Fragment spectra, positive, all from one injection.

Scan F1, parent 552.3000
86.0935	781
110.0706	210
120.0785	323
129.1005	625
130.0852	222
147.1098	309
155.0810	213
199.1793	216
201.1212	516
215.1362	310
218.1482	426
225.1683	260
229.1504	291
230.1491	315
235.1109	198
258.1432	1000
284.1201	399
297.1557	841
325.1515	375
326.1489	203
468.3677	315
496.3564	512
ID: Best ion formula, uncertain: C26H42N5O8+. (p = 0.56). RT = 3.5 min.
Fragment ions: 110.0706: C5H8N3+; 129.1005: C6H13N2O+; 130.0852: C6H12NO2+; 155.0810: C7H11N2O2+; 199.1793: C11H23N2O+; 201.1212: C9H17N2O3+; 218.1482: C9H20N3O3+; 225.1683: C11H21N4O+; 235.1109: C17H15O+; 258.1432: C11H20N3O4+; 284.1201: C12H18N3O5+; 325.1515: C16H23NO6+•; 326.1489: C20H22O4+•

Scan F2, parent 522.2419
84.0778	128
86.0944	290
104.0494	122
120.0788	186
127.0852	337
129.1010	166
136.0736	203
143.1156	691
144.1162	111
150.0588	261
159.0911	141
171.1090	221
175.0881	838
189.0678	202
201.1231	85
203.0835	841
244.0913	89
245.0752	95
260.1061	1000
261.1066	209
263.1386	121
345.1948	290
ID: Best ion formula, uncertain: C21H40N5O6S2+. (p = 0.69). RT = 3.5 min.
Fragment ions: 104.0494: C7H6N+; 120.0788: C8H10N+; 127.0852: C6H11N2O+; 129.1010: C6H13N2O+; 159.0911: C10H11N2+; 175.0881: C7H15N2OS+; 201.1231: C9H17N2O3+; 260.1061: C18H14NO+

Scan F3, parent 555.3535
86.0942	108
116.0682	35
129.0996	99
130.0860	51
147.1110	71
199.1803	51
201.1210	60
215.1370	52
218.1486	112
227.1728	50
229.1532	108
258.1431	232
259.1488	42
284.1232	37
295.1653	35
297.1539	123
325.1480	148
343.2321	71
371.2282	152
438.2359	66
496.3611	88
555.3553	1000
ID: Fragments with one fitting formula: 147.1110 C6H15N2O2+, 130.0860 C6H12NO2+. RT = 3.5 min

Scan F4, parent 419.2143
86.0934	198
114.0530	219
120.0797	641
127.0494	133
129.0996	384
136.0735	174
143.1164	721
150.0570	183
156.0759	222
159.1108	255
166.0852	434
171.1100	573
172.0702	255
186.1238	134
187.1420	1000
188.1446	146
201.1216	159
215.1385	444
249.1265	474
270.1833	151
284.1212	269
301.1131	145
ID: Fragments with one fitting formula: 120.0797 C8H10N+. Possible markers: 120.0797 (phenylalanine immonium). RT = 3.3 min

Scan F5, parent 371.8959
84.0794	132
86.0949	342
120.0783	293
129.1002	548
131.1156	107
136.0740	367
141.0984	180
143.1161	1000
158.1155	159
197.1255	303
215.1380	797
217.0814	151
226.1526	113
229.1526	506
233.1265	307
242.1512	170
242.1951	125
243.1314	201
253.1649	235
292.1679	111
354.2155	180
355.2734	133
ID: Fragments with one fitting formula: 86.0949 C5H12N+, 84.0794 C5H10N+. Possible markers: 86.0949 (leucine or isoleucine immonium). RT = 3.4 min

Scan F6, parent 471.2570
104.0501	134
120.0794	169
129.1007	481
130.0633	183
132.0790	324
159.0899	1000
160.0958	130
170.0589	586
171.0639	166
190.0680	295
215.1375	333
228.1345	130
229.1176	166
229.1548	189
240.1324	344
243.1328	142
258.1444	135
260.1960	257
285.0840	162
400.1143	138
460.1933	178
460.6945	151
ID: Fragments with one fitting formula: 159.0899 C10H11N2+, 120.0794 C8H10N+. Possible markers: 159.0899 (tryptophan immonium), 120.0794 (phenylalanine immonium). RT = 3.5 min

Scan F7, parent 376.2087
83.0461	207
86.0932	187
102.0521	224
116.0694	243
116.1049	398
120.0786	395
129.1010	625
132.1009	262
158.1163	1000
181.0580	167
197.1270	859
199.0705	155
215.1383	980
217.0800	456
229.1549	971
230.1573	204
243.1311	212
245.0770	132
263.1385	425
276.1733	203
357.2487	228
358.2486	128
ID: Fragments with one fitting formula: 116.0694 C5H10NO2+. RT = 3.4 min

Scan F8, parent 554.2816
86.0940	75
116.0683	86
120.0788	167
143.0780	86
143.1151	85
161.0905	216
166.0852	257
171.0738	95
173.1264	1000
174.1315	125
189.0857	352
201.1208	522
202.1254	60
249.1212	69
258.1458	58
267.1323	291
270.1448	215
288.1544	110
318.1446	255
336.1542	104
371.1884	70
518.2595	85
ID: C25H40N5O9+; most likely C25H39N5O9 as [M+H]+. No structure assigned. (p = 0.86). RT = 3.4 min.
Candidates for C25H39N5O9 [M+H]+, with the chance of each: 0.07 CC(C)CC(NC(=O)C(N)CO)C(=O)NC(CO)C(=O)NC(C(=O)NC(Cc1ccccc1)C(=O)O)C(C)O (in silico); 0.04 CCC(C)C(NC(=O)C(N)CO)C(=O)NC(CO)C(=O)NC(C(=O)NC(Cc1ccccc1)C(=O)O)C(C)O (in silico); 0.89 none of these
Fragment ions: 120.0788: C8H10N+; 161.0905: C6H13N2O3+; 166.0852: C9H12NO2+; 173.1264: C8H17N2O2+; 189.0857: C7H13N2O4+; 201.1208: C9H17N2O3+; 249.1212: C13H17N2O3+; 258.1458: C16H20NO2+; 267.1323: C13H19N2O4+; 318.1446: C18H22O5+•; 371.1884: C16H27N4O6+; 518.2595: C25H36N5O7+ (2 H2O lost)

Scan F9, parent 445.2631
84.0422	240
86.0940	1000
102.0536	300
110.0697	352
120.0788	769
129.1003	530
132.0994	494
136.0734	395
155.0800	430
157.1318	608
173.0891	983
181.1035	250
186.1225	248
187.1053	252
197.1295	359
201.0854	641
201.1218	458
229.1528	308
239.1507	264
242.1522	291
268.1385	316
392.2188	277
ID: C20H37N4O7+; most likely C20H36N4O7 as [M+H]+. No structure assigned. A better scan would help confirm this. (p = 0.86). RT = 3.4 min.
Fragment ions: 102.0536: C4H8NO2+; 110.0697: C5H8N3+; 120.0788: C8H10N+; 129.1003: C6H13N2O+; 155.0800: C7H11N2O2+; 157.1318: C8H17N2O+; 186.1225: C8H16N3O2+; 187.1053: C8H15N2O3+; 197.1295: C15H17+; 201.0854: C8H13N2O4+; 201.1218: C9H17N2O3+; 229.1528: C11H21N2O3+; 239.1507: C16H19N2+; 242.1522: C16H20NO+; 268.1385: C10H22NO7+

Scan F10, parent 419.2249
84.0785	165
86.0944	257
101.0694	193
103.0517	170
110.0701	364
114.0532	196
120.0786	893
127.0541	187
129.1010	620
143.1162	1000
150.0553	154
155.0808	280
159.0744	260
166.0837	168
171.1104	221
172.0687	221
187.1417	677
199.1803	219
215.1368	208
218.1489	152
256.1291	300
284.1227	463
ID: Fragments with one fitting formula: 127.0541 C10H7+, 101.0694 C4H9N2O+. RT = 3.3 min

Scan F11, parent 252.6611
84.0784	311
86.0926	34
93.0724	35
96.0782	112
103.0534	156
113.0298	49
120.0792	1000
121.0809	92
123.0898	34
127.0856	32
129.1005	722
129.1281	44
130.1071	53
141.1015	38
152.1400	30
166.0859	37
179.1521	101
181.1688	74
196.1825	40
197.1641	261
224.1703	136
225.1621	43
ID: No confident match or formula. RT = 3.5 min

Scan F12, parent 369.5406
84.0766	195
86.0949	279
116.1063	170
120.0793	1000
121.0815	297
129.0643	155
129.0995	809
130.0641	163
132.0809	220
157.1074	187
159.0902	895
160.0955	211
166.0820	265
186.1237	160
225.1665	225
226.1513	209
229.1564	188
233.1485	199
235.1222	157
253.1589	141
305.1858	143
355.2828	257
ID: Fragments with one fitting formula: 159.0902 C10H11N2+, 130.0641 C9H8N+, 129.0643 C5H9N2O2+, 120.0793 C8H10N+, 86.0949 C5H12N+. Possible markers: 159.0902 (tryptophan immonium), 130.0641 (indole methylene), 120.0793 (phenylalanine immonium). RT = 3.5 min

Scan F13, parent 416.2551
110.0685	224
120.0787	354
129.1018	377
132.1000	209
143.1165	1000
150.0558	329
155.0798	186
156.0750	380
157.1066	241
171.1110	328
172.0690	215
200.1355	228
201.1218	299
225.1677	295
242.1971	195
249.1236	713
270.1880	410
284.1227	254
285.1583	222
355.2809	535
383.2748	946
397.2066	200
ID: Fragments with one fitting formula: 172.0690 C6H10N3O3+, 157.1066 C6H13N4O+, 156.0750 C6H10N3O2+, 129.1018 C6H13N2O+. RT = 3.3 min

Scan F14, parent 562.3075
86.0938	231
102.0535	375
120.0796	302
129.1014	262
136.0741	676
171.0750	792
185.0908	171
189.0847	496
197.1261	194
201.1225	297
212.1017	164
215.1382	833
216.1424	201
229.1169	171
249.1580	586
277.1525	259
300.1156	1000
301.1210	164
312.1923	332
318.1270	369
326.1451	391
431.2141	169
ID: Best ion formula, uncertain: C24H44N5O10+. A better scan would help confirm this. (p = 0.71). RT = 3.4 min.
Fragment ions: 102.0535: C4H8NO2+; 120.0796: C8H10N+; 129.1014: C6H13N2O+; 136.0741: C8H10NO+; 171.0750: C7H11N2O3+; 185.0908: C8H13N2O3+; 189.0847: C7H13N2O4+; 197.1261: C10H17N2O2+; 201.1225: C9H17N2O3+; 212.1017: C9H14N3O3+; 215.1382: C10H19N2O3+; 229.1169: C10H17N2O4+; 249.1580: C14H21N2O2+; 277.1525: C15H21N2O3+; 300.1156: C12H18N3O6+; 312.1923: C17H28O5+•; 318.1270: C12H20N3O7+; 431.2141: C23H31N2O6+

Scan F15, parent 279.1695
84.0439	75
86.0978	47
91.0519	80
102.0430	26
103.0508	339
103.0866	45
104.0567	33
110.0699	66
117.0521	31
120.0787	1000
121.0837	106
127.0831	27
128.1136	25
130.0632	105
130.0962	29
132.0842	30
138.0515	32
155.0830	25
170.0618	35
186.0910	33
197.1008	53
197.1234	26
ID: C15H23N2O3+; most likely C15H22N2O3 as [M+H]+. No structure assigned. A better scan would help confirm this. (p = 0.82). RT = 3.3 min.
Candidates for C15H22N2O3 [M+H]+, with the chance of each: 0.13 H-Phe-Leu-OH, CC(C)CC(NC(=O)C(N)Cc1ccccc1)C(=O)O; 0.04 Phenylalanylisoleucine, CCC(C)C(NC(=O)C(N)Cc1ccccc1)C(=O)O; 0.83 none of these
Fragment ions: 84.0439: C4H6NO+; 103.0866: C4H11N2O+; 120.0787: C8H10N+; 130.0632: C9H8N+

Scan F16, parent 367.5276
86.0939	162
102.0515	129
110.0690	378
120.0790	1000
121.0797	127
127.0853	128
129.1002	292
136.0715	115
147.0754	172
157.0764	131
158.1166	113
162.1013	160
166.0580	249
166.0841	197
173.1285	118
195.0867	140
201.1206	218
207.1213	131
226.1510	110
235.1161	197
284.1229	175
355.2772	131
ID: Unassigned. RT = 3.5 min

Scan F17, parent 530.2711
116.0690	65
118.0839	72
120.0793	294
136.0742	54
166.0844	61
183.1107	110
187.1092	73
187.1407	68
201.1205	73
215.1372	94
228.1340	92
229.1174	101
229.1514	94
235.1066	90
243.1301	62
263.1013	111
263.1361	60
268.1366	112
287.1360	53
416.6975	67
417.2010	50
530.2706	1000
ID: Fragments with one fitting formula: 120.0793 C8H10N+, 116.0690 C5H10NO2+. Possible markers: 120.0793 (phenylalanine immonium). RT = 3.3 min

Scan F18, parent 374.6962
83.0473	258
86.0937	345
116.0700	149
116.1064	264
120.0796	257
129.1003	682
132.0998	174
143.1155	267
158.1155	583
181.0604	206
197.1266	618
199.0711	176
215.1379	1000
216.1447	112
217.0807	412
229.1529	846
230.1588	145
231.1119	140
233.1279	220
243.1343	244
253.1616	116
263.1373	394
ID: Fragments with one fitting formula: 120.0796 C8H10N+, 116.1064 C6H14NO+, 116.0700 C5H10NO2+. Possible markers: 120.0796 (phenylalanine immonium). RT = 3.4 min

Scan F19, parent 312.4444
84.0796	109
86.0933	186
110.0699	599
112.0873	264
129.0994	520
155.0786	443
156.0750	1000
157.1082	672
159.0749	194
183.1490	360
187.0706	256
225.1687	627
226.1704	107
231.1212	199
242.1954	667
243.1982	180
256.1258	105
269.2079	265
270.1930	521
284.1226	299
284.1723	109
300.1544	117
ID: Fragments with one fitting formula: 110.0699 C5H8N3+, 84.0796 C5H10N+. Possible markers: 110.0699 (histidine immonium). RT = 3.4 min

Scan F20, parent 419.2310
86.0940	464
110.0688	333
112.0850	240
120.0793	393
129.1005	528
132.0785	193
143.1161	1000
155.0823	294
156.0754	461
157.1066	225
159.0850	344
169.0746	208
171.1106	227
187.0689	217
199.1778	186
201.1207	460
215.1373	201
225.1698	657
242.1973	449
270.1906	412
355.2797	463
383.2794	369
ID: Fragments with one fitting formula: 157.1066 C6H13N4O+, 120.0793 C8H10N+. Possible markers: 120.0793 (phenylalanine immonium). RT = 3.4 min

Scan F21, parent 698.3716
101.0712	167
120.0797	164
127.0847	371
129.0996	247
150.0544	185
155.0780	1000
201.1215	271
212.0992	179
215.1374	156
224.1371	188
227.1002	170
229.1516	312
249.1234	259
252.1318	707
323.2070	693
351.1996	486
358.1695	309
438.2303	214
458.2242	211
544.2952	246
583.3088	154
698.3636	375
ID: Best ion formula, uncertain: C31H52N7O11+. A better scan would help confirm this. (p = 0.73). RT = 3.4 min.
Fragment ions: 101.0712: C4H9N2O+; 120.0797: C8H10N+; 127.0847: C6H11N2O+; 150.0544: C8H8NO2+; 155.0780: C5H9N5O+•; 201.1215: C9H17N2O3+; 215.1374: C10H19N2O3+; 224.1371: C11H18N3O2+; 227.1002: C10H15N2O4+; 249.1234: C16H15N3+•; 252.1318: C12H18N3O3+; 458.2242: C24H32N3O6+; 698.3636: precursor

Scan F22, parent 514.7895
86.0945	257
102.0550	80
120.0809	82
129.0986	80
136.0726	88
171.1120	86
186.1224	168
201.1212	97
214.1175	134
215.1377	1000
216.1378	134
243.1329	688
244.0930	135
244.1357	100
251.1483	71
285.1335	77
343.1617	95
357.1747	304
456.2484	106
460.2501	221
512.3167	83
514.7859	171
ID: Fragments with one fitting formula: 120.0809 C8H10N+, 102.0550 C4H8NO2+. RT = 3.4 min

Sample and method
Sample origin: Homo sapiens
Instrument: maXis
Preparation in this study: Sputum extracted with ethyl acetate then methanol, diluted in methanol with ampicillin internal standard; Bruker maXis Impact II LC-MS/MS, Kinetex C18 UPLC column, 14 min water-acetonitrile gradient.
Material: sputum
Extract: ethyl acetate and methanol
Clinical group: cystic fibrosis
Method: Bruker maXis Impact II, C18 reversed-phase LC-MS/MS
Study: Longitudinal CF Sputum Samples
Accession: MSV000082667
